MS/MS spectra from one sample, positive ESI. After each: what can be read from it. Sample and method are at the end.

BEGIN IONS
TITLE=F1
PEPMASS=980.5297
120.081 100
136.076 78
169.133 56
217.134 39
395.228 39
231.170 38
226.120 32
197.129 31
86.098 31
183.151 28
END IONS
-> Fragments with one fitting formula: 120.081 C8H10N+, 86.098 C5H12N+. Possible markers: 120.081 (phenylalanine immonium), 86.098 (leucine or isoleucine immonium). RT = 5.3 min

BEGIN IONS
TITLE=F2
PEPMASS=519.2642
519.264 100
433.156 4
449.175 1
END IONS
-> Ion C34H35N2O3+, likely [M+H]+ of C34H34N2O3; structure open. Likely class: Benzopyrans. A better scan would help confirm this. Estimated probability 0.77. RT = 7.9 min.
Chance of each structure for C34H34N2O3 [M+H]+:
- CCN(CCC(C)C)c1ccc2c(c1)Oc1cc(C)c(Nc3ccccc3)cc1C21OC(=O)c2ccccc21 33%
- CCCCCN(CC)c1ccc2c(c1)Oc1cc(C)c(Nc3ccccc3)cc1C21OC(=O)c2ccccc21 11%
- CCC(C)CN(CC)c1ccc2c(c1)Oc1cc(C)c(Nc3ccccc3)cc1C21OC(=O)c2ccccc21 6%
- other 50%
Peaks:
- m/z 433.156 C28H21N2O3+ loss of C6H14
- m/z 519.264 C34H35N2O3+ (precursor)

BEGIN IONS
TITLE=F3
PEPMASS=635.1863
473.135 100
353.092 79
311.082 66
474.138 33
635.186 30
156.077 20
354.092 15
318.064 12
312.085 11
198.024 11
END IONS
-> Likely COc1cc(NS(=O)(=O)c2ccc(NC3OC(CO)C(OC4OC(CO)C(O)C(O)C4O)C(O)C3O)cc2)nc(OC)n1 or a close isomer (C24H34N4O14S, [M+H]+). Estimated probability 0.73. RT = 3.5 min.
Chance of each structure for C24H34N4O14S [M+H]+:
- COc1cc(NS(=O)(=O)c2ccc(NC3OC(CO)C(OC4OC(CO)C(O)C(O)C4O)C(O)C3O)cc2)nc(OC)n1 73%
- other 27%
Peaks:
- m/z 156.077 C6H10N3O2+
- m/z 198.024 C8H8NO3S+
- m/z 311.082 C12H15N4O4S+
- m/z 354.092 C11H18N2O11+•
- m/z 635.186 C24H35N4O14S+ (precursor)

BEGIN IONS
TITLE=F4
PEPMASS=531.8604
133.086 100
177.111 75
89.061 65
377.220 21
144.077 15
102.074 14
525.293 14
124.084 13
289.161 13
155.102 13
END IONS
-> Fragments with one fitting formula: 144.077 C5H10N3O2+, 89.061 C4H9O2+. Possible markers: 89.061 (polyethylene glycol unit). RT = 7.7 min

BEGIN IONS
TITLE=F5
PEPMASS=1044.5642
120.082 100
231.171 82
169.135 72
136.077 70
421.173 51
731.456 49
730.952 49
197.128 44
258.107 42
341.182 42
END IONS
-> Fragments with one fitting formula: 169.135 C9H17N2O+, 136.077 C8H10NO+, 120.082 C8H10N+. Possible markers: 136.077 (tyrosine immonium), 120.082 (phenylalanine immonium). RT = 5.1 min

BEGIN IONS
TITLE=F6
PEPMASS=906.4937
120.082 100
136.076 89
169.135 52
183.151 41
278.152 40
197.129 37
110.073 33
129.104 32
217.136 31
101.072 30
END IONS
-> Fragments with one fitting formula: 169.135 C9H17N2O+, 120.082 C8H10N+, 101.072 C4H9N2O+. Possible markers: 120.082 (phenylalanine immonium). RT = 5.2 min

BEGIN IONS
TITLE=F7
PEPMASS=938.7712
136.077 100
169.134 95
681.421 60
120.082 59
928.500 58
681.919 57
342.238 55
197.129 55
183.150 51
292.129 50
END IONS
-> Fragments with one fitting formula: 136.077 C8H10NO+, 120.082 C8H10N+. Possible markers: 136.077 (tyrosine immonium), 120.082 (phenylalanine immonium). RT = 5.1 min

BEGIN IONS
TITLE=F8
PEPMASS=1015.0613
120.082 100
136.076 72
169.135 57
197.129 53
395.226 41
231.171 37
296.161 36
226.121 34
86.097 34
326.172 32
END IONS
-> Fragments with one fitting formula: 120.082 C8H10N+, 86.097 C5H12N+. Possible markers: 120.082 (phenylalanine immonium), 86.097 (leucine or isoleucine immonium). RT = 5.2 min

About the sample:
Source given for the study: food metagenome
Instrument: maXis
This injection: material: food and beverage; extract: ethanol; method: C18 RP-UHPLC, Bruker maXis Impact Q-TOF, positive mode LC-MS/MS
Data set: Global Foodomics dataset 3500
Keywords: food
